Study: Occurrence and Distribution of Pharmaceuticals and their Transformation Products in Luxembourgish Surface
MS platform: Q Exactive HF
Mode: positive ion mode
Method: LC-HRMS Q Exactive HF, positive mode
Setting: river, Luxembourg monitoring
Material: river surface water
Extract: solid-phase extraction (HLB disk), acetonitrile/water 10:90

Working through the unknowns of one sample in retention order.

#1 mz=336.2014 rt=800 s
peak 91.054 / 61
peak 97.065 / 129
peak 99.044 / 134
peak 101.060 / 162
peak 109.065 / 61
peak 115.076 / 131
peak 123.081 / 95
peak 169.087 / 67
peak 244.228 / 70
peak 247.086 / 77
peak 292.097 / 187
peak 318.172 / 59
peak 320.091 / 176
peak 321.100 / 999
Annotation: Ion formula probably C15H30NO7+. This spectrum alone may not be enough to confirm it.

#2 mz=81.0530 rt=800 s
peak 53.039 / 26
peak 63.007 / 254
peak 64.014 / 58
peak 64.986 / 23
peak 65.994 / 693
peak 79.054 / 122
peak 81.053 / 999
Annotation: Ion formula probably C5H6N+. The selected precursor is its M+1 isotope peak.

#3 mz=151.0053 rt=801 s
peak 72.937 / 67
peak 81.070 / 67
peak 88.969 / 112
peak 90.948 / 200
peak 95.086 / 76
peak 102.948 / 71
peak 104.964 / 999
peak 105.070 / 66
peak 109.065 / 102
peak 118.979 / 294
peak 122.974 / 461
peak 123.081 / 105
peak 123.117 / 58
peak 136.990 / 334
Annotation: Reads as inorganic or metal-containing ion.
